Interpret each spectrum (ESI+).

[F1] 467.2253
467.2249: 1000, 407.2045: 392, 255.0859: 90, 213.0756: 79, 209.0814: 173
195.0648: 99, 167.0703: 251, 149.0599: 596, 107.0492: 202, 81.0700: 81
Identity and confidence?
Mass differences fit C2H4O2 to 407.2045. Tentative composition C22H36NaO9+. Another ion of the same compound would help confirm this. (p = 0.53). Retention time: 315 s.

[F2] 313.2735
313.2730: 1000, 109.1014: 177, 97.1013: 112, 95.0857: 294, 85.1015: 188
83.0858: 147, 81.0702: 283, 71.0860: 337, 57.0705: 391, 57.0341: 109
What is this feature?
Probably MG 16:0, C19H38O4, as [M+H-H2O]+. (p = 0.89). Retention time: 316 s.

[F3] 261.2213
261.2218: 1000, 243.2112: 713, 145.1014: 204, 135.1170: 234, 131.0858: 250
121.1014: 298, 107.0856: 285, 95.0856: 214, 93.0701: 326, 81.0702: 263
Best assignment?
Mass differences fit H2O to 243.2112. A weak lead: FA 18:3, C18H30O2, [M+H-H2O]+. (p = 0.54). Retention time: 317 s.

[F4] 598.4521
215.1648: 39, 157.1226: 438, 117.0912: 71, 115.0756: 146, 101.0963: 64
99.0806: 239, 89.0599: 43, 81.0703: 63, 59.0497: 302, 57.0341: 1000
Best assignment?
C30H64NO10+; most likely C30H60O10 as [M+NH4]+. No structure assigned. (p = 0.80). Retention time: 317 s.
Chance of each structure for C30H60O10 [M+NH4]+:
  C=CCOCC(C)OCC(C)OCC(C)OCC(C)OCC(C)OCC(C)OCC(C)OCC(C)OCC(C)O (in silico) 0.07
  C=CCOC(C)COC(C)COC(C)COC(C)COC(C)COC(C)COC(C)COC(C)COC(C)CO (in silico) 0.04
  something else 0.89

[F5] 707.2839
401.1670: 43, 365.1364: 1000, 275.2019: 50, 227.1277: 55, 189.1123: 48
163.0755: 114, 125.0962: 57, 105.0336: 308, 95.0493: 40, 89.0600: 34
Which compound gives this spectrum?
[2M+Na]+ of C20H22O5; probably Di(propylene glycol) dibenzoate, CC(COCC(C)OC(=O)c1ccccc1)OC(=O)c1ccccc1 or a near isomer. Class: Benzene and substituted derivatives. Another ion of the same compound would help confirm this. (p = 0.73). Retention time: 318 s.

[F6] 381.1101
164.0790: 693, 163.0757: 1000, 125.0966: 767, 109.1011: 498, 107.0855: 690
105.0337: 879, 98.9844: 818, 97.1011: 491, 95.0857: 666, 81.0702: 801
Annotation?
Tentative composition C20H22KO5+. (p = 0.61). Retention time: 319 s.

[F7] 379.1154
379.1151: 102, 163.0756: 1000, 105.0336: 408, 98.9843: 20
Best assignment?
Tentative composition C20H20NaO6+. (p = 0.81). Retention time: 320 s.

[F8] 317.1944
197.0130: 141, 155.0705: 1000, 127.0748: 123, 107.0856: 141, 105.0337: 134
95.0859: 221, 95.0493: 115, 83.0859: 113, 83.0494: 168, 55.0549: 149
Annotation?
Low-mass fragments fit 155.0705 C8H11O3+, 107.0856 C8H11+, 95.0859 C7H11+, 95.0493 C6H7O+, 83.0494 C5H7O+. No formula scored well. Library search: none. Retention time: 321 s.

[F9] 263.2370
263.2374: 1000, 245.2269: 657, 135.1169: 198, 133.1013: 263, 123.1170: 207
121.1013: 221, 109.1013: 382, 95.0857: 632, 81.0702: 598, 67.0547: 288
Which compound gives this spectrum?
Mass differences fit H2O to 245.2269. Ion formula C18H31O+; adduct and structure open. (p = 1.00). Retention time: 321 s.

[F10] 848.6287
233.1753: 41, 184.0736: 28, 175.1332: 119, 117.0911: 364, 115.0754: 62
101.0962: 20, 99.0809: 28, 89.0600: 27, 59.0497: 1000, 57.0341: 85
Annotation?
Likely CC(O)COC(C)COC(C)COC(C)COC(C)COC(C)COC(C)COC(C)COC(C)COC(C)COC(C)COC(C)COC(C)COC(C)CO (C42H86O15, [M+NH4]+). (p = 0.77). Retention time: 323 s.
Chance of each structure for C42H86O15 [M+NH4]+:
  CC(O)COC(C)COC(C)COC(C)COC(C)COC(C)COC(C)COC(C)COC(C)COC(C)COC(C)COC(C)COC(C)COC(C)CO 0.77
  something else 0.23

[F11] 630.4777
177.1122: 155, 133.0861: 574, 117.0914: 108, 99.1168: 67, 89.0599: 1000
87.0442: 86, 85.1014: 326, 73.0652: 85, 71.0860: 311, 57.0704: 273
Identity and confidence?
[M+NH4]+ of C31H64O11; a weak lead is CCCCCCCCCCCOCCOCCOCCOCCOCCOCCOCCOCCOCCOCCO or something close to it. Class: Organooxygen compounds. (p = 0.60). Retention time: 323 s.
Chance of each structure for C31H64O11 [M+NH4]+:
  CCCCCCCCCCCOCCOCCOCCOCCOCCOCCOCCOCCOCCOCCO 0.60
  something else 0.40

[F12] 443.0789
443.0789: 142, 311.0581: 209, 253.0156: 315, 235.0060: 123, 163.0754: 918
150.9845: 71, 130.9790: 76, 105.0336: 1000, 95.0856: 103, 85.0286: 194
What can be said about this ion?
Low-mass fragments fit 95.0856 C7H11+, 85.0286 C4H5O2+. No formula scored well. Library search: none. Retention time: 324 s.

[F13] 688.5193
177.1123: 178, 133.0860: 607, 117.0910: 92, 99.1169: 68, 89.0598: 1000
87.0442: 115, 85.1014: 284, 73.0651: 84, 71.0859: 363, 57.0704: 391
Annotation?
[M+NH4]+ of C34H70O12; a weak lead is CCCCCCCCCCCCOCCOCCOCCOCCOCCOCCOCCOCCOCCOCCOCCO or something close to it. Class: Organooxygen compounds. (p = 0.57). Retention time: 335 s.
Chance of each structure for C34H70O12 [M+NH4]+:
  CCCCCCCCCCCCOCCOCCOCCOCCOCCOCCOCCOCCOCCOCCOCCO 0.57
  something else 0.43

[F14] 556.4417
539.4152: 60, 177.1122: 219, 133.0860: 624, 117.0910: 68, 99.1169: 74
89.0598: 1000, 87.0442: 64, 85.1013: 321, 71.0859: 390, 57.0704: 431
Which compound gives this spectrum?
[M+NH4]+ of C28H58O9; probably Octaethylene glycol monododecyl ether, CCCCCCCCCCCCOCCOCCOCCOCCOCCOCCOCCOCCO or a near isomer. (p = 0.74). Retention time: 335 s.
Chance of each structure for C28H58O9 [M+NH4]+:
  Octaethylene glycol monododecyl ether, CCCCCCCCCCCCOCCOCCOCCOCCOCCOCCOCCOCCO 0.74
  something else 0.26

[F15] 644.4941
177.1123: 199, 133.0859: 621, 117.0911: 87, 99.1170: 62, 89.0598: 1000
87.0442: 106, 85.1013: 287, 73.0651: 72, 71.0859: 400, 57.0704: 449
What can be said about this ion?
[M+NH4]+ of C32H66O11; a weak lead is CCCCCCCCCCCCOCCOCCOCCOCCOCCOCCOCCOCCOCCOCCO or something close to it. Class: Organooxygen compounds. (p = 0.54). Retention time: 335 s.
Chance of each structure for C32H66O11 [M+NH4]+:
  CCCCCCCCCCCCOCCOCCOCCOCCOCCOCCOCCOCCOCCOCCO 0.54
  something else 0.46

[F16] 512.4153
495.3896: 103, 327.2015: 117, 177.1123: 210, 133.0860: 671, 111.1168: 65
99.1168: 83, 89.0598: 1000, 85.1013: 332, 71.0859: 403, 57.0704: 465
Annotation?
Mass differences fit NH3 to 495.3896. [M+NH4]+ of C26H54O8; a weak lead is Dodecylheptaglycol, CCCCCCCCCCCCOCCOCCOCCOCCOCCOCCOCCO or something close to it. Class: Organooxygen compounds. (p = 0.54). Retention time: 336 s.
Chance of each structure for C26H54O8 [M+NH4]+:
  Dodecylheptaglycol, CCCCCCCCCCCCOCCOCCOCCOCCOCCOCCOCCO 0.54
  something else 0.46

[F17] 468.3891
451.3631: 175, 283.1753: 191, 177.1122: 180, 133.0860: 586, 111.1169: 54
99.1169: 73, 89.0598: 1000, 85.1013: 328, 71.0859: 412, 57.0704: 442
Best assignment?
Mass differences fit NH3 to 451.3631. [M+NH4]+ of C24H50O7; a weak lead is Hexaethylene glycol monododecyl ether, CCCCCCCCCCCCOCCOCCOCCOCCOCCOCCO or something close to it. Class: Organooxygen compounds. (p = 0.57). Retention time: 336 s.
Chance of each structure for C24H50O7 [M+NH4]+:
  Hexaethylene glycol monododecyl ether, CCCCCCCCCCCCOCCOCCOCCOCCOCCOCCO 0.57
  something else 0.43

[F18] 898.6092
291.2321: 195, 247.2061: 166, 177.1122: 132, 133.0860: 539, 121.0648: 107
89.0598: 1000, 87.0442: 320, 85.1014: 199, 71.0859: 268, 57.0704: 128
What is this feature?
[M+NH4]+ of C45H84O16; a weak lead is CCCCCCCCCc1ccc(OCCOCCOCCOCCOCCOCCOCCOCCOCCOCCOCCOCCOCCOCCOCCO)cc1 or something close to it. (p = 0.52). Retention time: 338 s.
Chance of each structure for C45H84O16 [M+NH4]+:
  CCCCCCCCCc1ccc(OCCOCCOCCOCCOCCOCCOCCOCCOCCOCCOCCOCCOCCOCCOCCO)cc1 0.39
  CCC(C)CCC(CC)c1ccc(OCCOCCOCCOCCOCCOCCOCCOCCOCCOCCOCCOCCOCCOCCOCCO)cc1 0.04
  something else 0.57

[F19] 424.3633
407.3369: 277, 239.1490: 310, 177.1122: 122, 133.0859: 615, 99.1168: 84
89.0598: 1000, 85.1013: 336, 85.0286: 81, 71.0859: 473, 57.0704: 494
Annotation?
Mass differences fit NH3 to 407.3369. [M+NH4]+ of C22H46O6; probably Laureth-5, CCCCCCCCCCCCOCCOCCOCCOCCOCCO or a near isomer. (p = 0.79). Retention time: 338 s.
Chance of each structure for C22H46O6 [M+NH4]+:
  Laureth-5, CCCCCCCCCCCCOCCOCCOCCOCCOCCO 0.79
  something else 0.21

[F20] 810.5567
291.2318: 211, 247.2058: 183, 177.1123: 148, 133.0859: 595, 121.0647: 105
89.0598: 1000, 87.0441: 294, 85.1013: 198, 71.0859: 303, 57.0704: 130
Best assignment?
[M+NH4]+ of C41H76O14; a weak lead is CCCCCCCCCc1ccc(OCCOCCOCCOCCOCCOCCOCCOCCOCCOCCOCCOCCOCCO)cc1 or something close to it. (p = 0.52). Retention time: 338 s.
Chance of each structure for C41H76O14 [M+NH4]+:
  CCCCCCCCCc1ccc(OCCOCCOCCOCCOCCOCCOCCOCCOCCOCCOCCOCCOCCO)cc1 0.23
  CCCCCCC(C)(C)c1ccc(OCCOCCOCCOCCOCCOCCOCCOCCOCCOCCOCCOCCOCCO)cc1 0.05
  CCC(C)CCC(CC)c1ccc(OCCOCCOCCOCCOCCOCCOCCOCCOCCOCCOCCOCCOCCO)cc1 0.05
  CCCCCC(C)(CC)c1ccc(OCCOCCOCCOCCOCCOCCOCCOCCOCCOCCOCCOCCOCCO)cc1 0.03
  something else 0.64

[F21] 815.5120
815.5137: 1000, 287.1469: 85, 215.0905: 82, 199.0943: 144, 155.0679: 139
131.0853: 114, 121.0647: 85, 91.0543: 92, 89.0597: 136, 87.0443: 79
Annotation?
C41H76NaO14+; most likely C41H76O14 as [M+Na]+. No structure assigned. This scan alone may not settle the call. (p = 0.75). Retention time: 338 s.
Chance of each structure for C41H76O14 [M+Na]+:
  CCCCCCCCCc1ccc(OCCOCCOCCOCCOCCOCCOCCOCCOCCOCCOCCOCCOCCO)cc1 0.28
  CCCCCCCCCOCCOCCOCCOCCOCCOCCOCCOCCOCCOCCOCCOCCOCCOc1ccccc1 0.05
  something else 0.67

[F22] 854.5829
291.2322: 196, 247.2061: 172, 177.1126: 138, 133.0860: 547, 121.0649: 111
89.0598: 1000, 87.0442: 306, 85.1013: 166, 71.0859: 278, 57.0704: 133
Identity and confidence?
[M+NH4]+ of C43H80O15; a weak lead is CCCCCCCCCc1ccc(OCCOCCOCCOCCOCCOCCOCCOCCOCCOCCOCCOCCOCCOCCO)cc1 or something close to it. (p = 0.52). Retention time: 339 s.
Chance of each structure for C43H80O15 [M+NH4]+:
  CCCCCCCCCc1ccc(OCCOCCOCCOCCOCCOCCOCCOCCOCCOCCOCCOCCOCCOCCO)cc1 0.33
  CCC(C)CCC(CC)c1ccc(OCCOCCOCCOCCOCCOCCOCCOCCOCCOCCOCCOCCOCCOCCO)cc1 0.06
  CCCCCCC(C)(C)c1ccc(OCCOCCOCCOCCOCCOCCOCCOCCOCCOCCOCCOCCOCCOCCO)cc1 0.04
  something else 0.57

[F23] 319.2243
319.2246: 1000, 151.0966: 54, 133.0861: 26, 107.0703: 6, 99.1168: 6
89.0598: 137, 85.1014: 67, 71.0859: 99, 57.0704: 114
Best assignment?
Tentative composition C18H32NaO3+. Another ion of the same compound would help confirm this. (p = 0.88). Retention time: 339 s.

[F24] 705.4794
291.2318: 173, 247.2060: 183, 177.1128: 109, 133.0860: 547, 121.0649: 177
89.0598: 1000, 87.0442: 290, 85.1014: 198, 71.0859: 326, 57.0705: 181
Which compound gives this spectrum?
[M+H]+ of C37H68O12; a weak lead is CCCCCCCCCc1ccc(OCCOCCOCCOCCOCCOCCOCCOCCOCCOCCOCCO)cc1 or something close to it. Class: Phenol ethers. (p = 0.52). Retention time: 339 s.
Chance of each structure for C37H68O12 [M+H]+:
  CCCCCCCCCc1ccc(OCCOCCOCCOCCOCCOCCOCCOCCOCCOCCOCCO)cc1 0.30
  something else 0.70

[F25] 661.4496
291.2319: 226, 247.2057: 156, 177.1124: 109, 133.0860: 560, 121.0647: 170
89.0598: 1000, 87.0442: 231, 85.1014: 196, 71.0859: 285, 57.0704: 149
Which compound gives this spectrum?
[M+H]+ of C35H64O11; a weak lead is CCCCCCCCCc1ccc(OCCOCCOCCOCCOCCOCCOCCOCCOCCOCCO)cc1 or something close to it. Class: Phenol ethers. (p = 0.52). Retention time: 340 s.
Chance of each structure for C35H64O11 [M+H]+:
  CCCCCCCCCc1ccc(OCCOCCOCCOCCOCCOCCOCCOCCOCCOCCO)cc1 0.33
  CC(C)CC(C)CC(C)c1ccc(OCCOCCOCCOCCOCCOCCOCCOCCOCCOCCO)cc1 0.08
  CC(C)C(C)CC(C)(C)c1ccc(OCCOCCOCCOCCOCCOCCOCCOCCOCCOCCO)cc1 0.06
  CCCCCCC(C)(C)c1ccc(OCCOCCOCCOCCOCCOCCOCCOCCOCCOCCO)cc1 0.04
  CCCCCCCCCc1ccccc1OCCOCCOCCOCCOCCOCCOCCOCCOCCOCCO 0.03
  something else 0.46

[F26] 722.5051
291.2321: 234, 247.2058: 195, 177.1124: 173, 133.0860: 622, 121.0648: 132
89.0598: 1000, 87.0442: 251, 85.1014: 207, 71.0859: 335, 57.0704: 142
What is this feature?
[M+NH4]+ of C37H68O12; a weak lead is CCCCCCCCCc1ccc(OCCOCCOCCOCCOCCOCCOCCOCCOCCOCCOCCO)cc1 or something close to it. Class: Phenol ethers. (p = 0.53). Retention time: 340 s.
Chance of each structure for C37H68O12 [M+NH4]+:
  CCCCCCCCCc1ccc(OCCOCCOCCOCCOCCOCCOCCOCCOCCOCCOCCO)cc1 0.37
  CCCCCCC(C)(C)c1ccc(OCCOCCOCCOCCOCCOCCOCCOCCOCCOCCOCCO)cc1 0.11
  CCC(C)CCC(CC)c1ccc(OCCOCCOCCOCCOCCOCCOCCOCCOCCOCCOCCO)cc1 0.06
  something else 0.46

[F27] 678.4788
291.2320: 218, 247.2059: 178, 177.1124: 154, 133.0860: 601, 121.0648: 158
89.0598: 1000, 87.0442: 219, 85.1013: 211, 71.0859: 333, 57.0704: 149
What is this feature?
[M+NH4]+ of C35H64O11; a weak lead is CCCCCCCCCc1ccc(OCCOCCOCCOCCOCCOCCOCCOCCOCCOCCO)cc1 or something close to it. Class: Phenol ethers. (p = 0.52). Retention time: 340 s.
Chance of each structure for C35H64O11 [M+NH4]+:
  CCCCCCCCCc1ccc(OCCOCCOCCOCCOCCOCCOCCOCCOCCOCCO)cc1 0.18
  CCCCCCC(C)(C)c1ccc(OCCOCCOCCOCCOCCOCCOCCOCCOCCOCCO)cc1 0.14
  CC(C)CC(C)CC(C)c1ccc(OCCOCCOCCOCCOCCOCCOCCOCCOCCOCCO)cc1 0.06
  something else 0.62

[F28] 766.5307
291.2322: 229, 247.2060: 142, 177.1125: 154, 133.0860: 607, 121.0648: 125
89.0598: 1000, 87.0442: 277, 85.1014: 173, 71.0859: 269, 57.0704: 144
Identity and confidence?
[M+NH4]+ of C39H72O13; a weak lead is CCCCCCCCCc1ccc(OCCOCCOCCOCCOCCOCCOCCOCCOCCOCCOCCOCCO)cc1 or something close to it. (p = 0.52). Retention time: 340 s.
Chance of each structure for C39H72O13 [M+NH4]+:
  CCCCCCCCCc1ccc(OCCOCCOCCOCCOCCOCCOCCOCCOCCOCCOCCOCCO)cc1 0.33
  CCCCCCC(C)(C)c1ccc(OCCOCCOCCOCCOCCOCCOCCOCCOCCOCCOCCOCCO)cc1 0.04
  something else 0.63

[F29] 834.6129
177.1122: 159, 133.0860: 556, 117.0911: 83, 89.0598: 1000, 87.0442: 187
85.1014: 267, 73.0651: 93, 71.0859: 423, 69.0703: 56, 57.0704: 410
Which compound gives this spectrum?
C41H88NO15+; most likely C41H84O15 as [M+NH4]+. No structure assigned. Class: Organooxygen compounds. (p = 0.83). Retention time: 341 s.
Chance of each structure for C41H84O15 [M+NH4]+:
  CCCCCCCCCCCCCOCCOCCOCCOCCOCCOCCOCCOCCOCCOCCOCCOCCOCCOCCO 0.28
  CC(C)CCCCCCCCCCOCCOCCOCCOCCOCCOCCOCCOCCOCCOCCOCCOCCOCCOCCO 0.06
  something else 0.66

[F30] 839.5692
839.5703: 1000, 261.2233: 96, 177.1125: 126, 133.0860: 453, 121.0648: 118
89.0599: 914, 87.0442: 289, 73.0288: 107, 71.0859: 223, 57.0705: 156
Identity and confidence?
Tentative composition C41H84NaO15+. Another ion of the same compound would help confirm this. (p = 0.73). Retention time: 341 s.

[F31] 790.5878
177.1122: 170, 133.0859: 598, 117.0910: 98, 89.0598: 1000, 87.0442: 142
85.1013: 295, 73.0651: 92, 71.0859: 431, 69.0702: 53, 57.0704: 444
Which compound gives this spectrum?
C39H84NO14+; most likely C39H80O14 as [M+NH4]+. No structure assigned. Class: Organooxygen compounds. (p = 0.90). Retention time: 341 s.
Chance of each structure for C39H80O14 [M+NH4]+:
  CCCCCCCCCCCCCOCCOCCOCCOCCOCCOCCOCCOCCOCCOCCOCCOCCOCCO 0.26
  CC(C)CCCCCCCCCCOCCOCCOCCOCCOCCOCCOCCOCCOCCOCCOCCOCCOCCO 0.05
  something else 0.69

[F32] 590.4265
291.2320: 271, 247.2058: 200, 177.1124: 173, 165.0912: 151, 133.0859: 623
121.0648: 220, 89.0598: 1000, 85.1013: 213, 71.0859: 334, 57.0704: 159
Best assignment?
[M+NH4]+ of C31H56O9; a weak lead is CCCCCCCCCc1ccc(OCCOCCOCCOCCOCCOCCOCCOCCO)cc1 or something close to it. (p = 0.52). Retention time: 342 s.
Chance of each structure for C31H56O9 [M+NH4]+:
  CCCCCCCCCc1ccc(OCCOCCOCCOCCOCCOCCOCCOCCO)cc1 0.30
  CCCCCCC(C)(C)c1ccc(OCCOCCOCCOCCOCCOCCOCCOCCO)cc1 0.20
  something else 0.50

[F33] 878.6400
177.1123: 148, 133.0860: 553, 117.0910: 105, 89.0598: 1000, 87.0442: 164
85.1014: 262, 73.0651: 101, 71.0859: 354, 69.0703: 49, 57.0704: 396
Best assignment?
[M+NH4]+ of C43H88O16; a weak lead is CCCCCCCCCCCCCOCCOCCOCCOCCOCCOCCOCCOCCOCCOCCOCCOCCOCCOCCOCCO or something close to it. (p = 0.51). Retention time: 343 s.
Chance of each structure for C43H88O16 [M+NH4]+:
  CCCCCCCCCCCCCOCCOCCOCCOCCOCCOCCOCCOCCOCCOCCOCCOCCOCCOCCOCCO 0.28
  CC(C)CCCCCCCCCCOCCOCCOCCOCCOCCOCCOCCOCCOCCOCCOCCOCCOCCOCCOCCO 0.07
  something else 0.65

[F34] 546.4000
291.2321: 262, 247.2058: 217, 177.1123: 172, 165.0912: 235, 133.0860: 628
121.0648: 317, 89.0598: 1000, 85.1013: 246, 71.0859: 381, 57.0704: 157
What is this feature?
[M+NH4]+ of C29H52O8; a weak lead is CCCCCCCCCc1ccc(OCCOCCOCCOCCOCCOCCOCCO)cc1 or something close to it. (p = 0.52). Retention time: 343 s.
Chance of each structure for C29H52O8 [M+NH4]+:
  CCCCCCCCCc1ccc(OCCOCCOCCOCCOCCOCCOCCO)cc1 0.22
  CCCCCCC(C)(C)c1ccc(OCCOCCOCCOCCOCCOCCOCCO)cc1 0.18
  something else 0.60

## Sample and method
Species: Homo sapiens
Acquired on: Q Exactive
Study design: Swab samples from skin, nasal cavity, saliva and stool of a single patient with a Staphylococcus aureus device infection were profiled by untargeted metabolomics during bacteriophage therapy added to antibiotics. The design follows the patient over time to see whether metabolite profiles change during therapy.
Material: saliva swab
Clinical group: Staphylococcus aureus device infection
Treatment: bacteriophage therapy with antibiotics
Method: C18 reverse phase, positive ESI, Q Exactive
Extract: methanol-water (4:1)
Time: day 32
Study: Bacteriophage
MassIVE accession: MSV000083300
